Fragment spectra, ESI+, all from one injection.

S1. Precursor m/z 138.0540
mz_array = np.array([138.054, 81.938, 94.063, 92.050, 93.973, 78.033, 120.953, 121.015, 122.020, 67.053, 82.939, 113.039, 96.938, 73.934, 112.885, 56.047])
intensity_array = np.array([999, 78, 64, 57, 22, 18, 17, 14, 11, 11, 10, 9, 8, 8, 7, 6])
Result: Composition C7H8NO2+; not identified further. Retention time: 0.2 min.

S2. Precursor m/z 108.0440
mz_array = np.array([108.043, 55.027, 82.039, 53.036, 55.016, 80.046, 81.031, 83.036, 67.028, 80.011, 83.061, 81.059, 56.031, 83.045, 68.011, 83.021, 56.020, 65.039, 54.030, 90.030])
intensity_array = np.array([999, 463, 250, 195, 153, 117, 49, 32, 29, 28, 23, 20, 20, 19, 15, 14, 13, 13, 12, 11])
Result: Composition C6H6NO+; not identified further. This scan alone may not settle the call. Retention time: 0.4 min.

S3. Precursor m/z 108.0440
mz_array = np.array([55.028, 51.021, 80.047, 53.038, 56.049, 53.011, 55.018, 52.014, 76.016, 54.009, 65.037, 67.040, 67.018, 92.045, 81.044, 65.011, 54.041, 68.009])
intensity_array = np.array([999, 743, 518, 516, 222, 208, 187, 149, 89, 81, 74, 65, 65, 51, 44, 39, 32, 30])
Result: Composition C6H6NO+; not identified further. Retention time: 0.4 min.

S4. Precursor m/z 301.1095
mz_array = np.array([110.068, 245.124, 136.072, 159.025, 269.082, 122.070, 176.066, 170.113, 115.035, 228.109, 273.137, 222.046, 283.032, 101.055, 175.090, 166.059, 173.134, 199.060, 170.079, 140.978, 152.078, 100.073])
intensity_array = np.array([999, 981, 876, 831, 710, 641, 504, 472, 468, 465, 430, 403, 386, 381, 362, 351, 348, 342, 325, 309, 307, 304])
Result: Losses from the precursor: CH4O to 269.082. Retention time: 0.4 min.

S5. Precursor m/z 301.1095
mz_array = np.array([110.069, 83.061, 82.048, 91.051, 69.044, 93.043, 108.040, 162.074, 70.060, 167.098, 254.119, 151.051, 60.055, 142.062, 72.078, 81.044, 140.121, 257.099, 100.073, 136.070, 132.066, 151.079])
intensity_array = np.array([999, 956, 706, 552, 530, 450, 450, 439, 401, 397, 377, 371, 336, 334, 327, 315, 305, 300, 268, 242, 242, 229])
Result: By mass alone: 83.061 C4H7N2+, 69.044 C3H5N2+. Retention time: 0.4 min.

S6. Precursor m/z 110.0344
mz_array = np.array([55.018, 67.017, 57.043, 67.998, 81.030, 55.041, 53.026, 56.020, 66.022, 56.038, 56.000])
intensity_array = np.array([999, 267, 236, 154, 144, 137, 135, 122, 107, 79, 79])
label = ["C3H3O+ (CHN3 lost)", "", "", "", "", "", "", "", "", "", ""]
Result: Ion formula probably C4H4N3O+. This scan alone may not settle the call. Retention time: 0.4 min.

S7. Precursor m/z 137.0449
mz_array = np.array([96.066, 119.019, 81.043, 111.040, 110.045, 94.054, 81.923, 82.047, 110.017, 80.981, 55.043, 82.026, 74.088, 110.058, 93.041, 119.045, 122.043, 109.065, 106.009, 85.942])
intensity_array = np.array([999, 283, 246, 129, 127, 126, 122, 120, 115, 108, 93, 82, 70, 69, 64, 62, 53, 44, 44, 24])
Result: Ion formula probably C5H5N4O+. This scan alone may not settle the call. Retention time: 0.4 min.

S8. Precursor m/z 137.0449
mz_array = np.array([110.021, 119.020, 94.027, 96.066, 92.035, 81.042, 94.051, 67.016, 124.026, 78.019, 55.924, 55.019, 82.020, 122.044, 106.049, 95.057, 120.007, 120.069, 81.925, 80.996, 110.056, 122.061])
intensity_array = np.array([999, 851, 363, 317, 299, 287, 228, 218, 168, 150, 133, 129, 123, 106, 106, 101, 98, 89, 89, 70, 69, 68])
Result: Ion formula probably C5H5N4O+. Retention time: 0.4 min.

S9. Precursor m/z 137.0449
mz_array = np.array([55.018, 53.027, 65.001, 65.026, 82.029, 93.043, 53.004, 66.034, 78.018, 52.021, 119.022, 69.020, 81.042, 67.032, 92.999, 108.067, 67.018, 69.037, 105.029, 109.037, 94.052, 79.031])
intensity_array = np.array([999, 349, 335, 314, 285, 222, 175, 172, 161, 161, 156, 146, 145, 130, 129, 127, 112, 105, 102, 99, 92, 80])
label = ["C3H3O+ (C2H2N4 lost)", "", "", "", "C4H4NO+ (CHN3 lost)", "", "", "C4H4N+ (CHN3O lost)", "", "", "", "", "", "", "", "", "", "", "", "", "", ""]
Result: Ion C5H5N4O+, likely [M+H]+ of C5H4N4O; structure open. Retention time: 0.4 min.
Possible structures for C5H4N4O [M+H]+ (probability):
1-Hydroxy-7-azabenzotriazole, On1nnc2cccnc21 21%
6H-oxazino[5,6-d]triazine, C1=Cc2nnncc2ON1 6%
6-methylfuro[2,3-e]tetrazine, Cc1cc2nnnnc2o1 6%
not listed 67%

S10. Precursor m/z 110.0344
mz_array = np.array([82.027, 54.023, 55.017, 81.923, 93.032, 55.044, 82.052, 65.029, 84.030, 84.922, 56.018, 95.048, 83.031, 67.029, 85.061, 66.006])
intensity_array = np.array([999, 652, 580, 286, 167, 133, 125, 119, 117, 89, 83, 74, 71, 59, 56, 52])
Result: Ion C4H4N3O+, likely [M+H]+ of C4H3N3O; structure open. Retention time: 0.4 min.

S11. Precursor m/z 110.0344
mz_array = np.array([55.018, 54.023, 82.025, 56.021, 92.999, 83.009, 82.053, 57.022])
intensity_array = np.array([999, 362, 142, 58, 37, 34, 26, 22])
label = ["C3H3O+ (CHN3 lost)", "", "", "", "", "", "", ""]
Result: Ion C4H4N3O+, likely [M+H]+ of C4H3N3O; structure open. Retention time: 0.4 min.

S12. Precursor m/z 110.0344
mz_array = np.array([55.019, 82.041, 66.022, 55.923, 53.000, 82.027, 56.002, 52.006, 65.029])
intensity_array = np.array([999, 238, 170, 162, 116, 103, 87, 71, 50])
label = ["C3H3O+ (CHN3 lost)", "", "", "", "", "", "", "", ""]
Result: Ion C4H4N3O+, likely [M+H]+ of C4H3N3O; structure open. Retention time: 0.4 min.
Possible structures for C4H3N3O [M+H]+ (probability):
2H-furo[2,3-d]triazole, c1cc2n[nH]nc2o1 12%
not listed 88%

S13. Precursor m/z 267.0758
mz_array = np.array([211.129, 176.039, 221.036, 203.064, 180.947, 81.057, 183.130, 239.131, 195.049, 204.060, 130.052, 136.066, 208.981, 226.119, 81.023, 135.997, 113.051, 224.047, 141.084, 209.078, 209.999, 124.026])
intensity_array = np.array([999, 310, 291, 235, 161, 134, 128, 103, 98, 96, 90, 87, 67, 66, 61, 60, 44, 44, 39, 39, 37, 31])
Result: Ion formula probably C10H16N2NaO3S+. This scan alone may not settle the call. Much of the strong signal is not assigned to this ion. Retention time: 0.4 min.

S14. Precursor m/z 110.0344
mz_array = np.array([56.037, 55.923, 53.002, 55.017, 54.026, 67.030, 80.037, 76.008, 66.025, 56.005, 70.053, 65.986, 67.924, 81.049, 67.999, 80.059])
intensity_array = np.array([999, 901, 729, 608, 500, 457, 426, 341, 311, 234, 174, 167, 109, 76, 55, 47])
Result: Ion formula probably C4H4N3O+. This scan alone may not settle the call. Retention time: 0.4 min.

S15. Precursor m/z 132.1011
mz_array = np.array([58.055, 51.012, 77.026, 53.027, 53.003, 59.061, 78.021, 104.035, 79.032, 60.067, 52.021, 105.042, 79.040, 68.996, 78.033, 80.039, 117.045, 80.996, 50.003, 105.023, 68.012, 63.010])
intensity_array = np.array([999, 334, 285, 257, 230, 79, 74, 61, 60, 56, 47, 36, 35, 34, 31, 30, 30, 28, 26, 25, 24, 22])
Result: Ion formula probably C6H14NO2+. This scan alone may not settle the call. Much of the strong signal is not assigned to this ion. Retention time: 0.4 min.

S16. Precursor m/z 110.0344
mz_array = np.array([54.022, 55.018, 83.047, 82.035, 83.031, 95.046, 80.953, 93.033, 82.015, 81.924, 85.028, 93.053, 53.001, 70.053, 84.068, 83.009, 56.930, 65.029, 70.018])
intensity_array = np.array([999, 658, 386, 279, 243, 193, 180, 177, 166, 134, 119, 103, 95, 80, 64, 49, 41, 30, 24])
label = ["", "C3H3O+ (CHN3 lost)", "", "", "", "", "", "", "", "", "", "", "C3HO+ (CH3N3 lost)", "", "", "", "", "", ""]
Result: Ion C4H4N3O+, likely [M+H]+ of C4H3N3O; structure open. This scan alone may not settle the call. Retention time: 0.5 min.

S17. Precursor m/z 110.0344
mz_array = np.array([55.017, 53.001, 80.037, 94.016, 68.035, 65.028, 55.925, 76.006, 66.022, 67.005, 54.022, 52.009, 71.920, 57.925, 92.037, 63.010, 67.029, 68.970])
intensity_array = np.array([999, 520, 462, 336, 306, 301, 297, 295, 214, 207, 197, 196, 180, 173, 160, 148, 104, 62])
label = ["", "C3HO+ (CH3N3 lost)", "", "", "", "", "", "", "", "", "", "", "", "", "", "", "C3H3N2+ (HNCO lost)", ""]
Result: Ion formula probably C4H4N3O+. This scan alone may not settle the call. Retention time: 0.5 min.

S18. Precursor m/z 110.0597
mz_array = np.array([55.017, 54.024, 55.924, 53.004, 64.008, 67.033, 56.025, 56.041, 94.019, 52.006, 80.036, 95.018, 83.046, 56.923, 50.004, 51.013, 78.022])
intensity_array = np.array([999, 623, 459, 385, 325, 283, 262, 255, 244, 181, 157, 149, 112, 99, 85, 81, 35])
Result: Ion formula probably C6H8NO+. Much of the strong signal is not assigned to this ion. Retention time: 0.5 min.

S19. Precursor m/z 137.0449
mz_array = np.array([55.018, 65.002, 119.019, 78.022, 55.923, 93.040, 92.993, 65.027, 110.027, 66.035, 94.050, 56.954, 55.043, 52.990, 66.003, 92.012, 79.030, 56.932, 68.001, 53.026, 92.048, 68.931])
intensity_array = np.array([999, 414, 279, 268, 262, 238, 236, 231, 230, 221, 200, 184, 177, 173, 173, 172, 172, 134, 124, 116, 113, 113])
label = ["C3H3O+ (C2H2N4 lost)", "", "", "", "", "", "", "", "", "C4H4N+ (CHN3O lost)", "", "", "", "", "", "", "C4H3N2+ (CH2N2O lost)", "", "", "", "", ""]
Result: Ion formula probably C5H5N4O+. Retention time: 0.5 min.
Possible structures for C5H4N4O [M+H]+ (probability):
1-Hydroxy-7-azabenzotriazole, On1nnc2cccnc21 10%
1-(tetrazin-5-yl)prop-2-en-1-one, C=CC(=O)c1cnnnn1 3%
not listed 87%

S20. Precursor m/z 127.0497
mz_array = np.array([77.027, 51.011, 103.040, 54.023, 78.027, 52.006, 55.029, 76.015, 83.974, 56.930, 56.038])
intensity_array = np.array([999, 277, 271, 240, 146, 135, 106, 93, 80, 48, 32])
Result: Ion formula probably C5H7N2O2+. Retention time: 0.5 min.

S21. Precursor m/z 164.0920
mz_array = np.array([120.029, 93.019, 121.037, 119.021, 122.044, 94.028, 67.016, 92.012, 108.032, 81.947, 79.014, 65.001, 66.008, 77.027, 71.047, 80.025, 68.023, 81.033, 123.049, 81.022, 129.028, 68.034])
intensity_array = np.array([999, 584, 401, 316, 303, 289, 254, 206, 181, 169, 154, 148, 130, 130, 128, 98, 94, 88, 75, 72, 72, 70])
label = ["", "", "", "", "", "", "", "", "", "", "", "", "", "", "", "C3H2N3+ (C4H8N2 lost)", "", "", "", "", "", ""]
Result: Tentatively 6-dimethylaminopurine, CN(C)c1ncnc2nc[nH]c12 or a related isomer (C7H9N5, [M+H]+). This scan alone may not settle the call. Retention time: 0.5 min.
Possible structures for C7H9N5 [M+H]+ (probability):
6-dimethylaminopurine, CN(C)c1ncnc2nc[nH]c12 44%
not listed 56%

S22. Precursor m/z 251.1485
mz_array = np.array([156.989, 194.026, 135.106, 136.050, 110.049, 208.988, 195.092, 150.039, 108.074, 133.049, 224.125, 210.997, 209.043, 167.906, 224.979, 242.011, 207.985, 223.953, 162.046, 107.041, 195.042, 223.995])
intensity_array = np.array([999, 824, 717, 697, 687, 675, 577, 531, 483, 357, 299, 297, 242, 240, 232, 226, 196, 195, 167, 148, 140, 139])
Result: Ion formula probably C12H19N4O2+. This scan alone may not settle the call. Retention time: 0.5 min.

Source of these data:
Organism or sample type: Antarctic bacteria
Acquired on: Agilent QTOF
Study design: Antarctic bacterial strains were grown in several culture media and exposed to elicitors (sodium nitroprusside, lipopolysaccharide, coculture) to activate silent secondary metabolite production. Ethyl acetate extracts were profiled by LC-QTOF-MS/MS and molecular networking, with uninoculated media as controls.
Medium: ISP2
Treatment: sodium nitroprusside (SNP)
Study: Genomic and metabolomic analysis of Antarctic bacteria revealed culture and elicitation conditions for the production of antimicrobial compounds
Tags: Metabolome, Antarctic, Bacteria
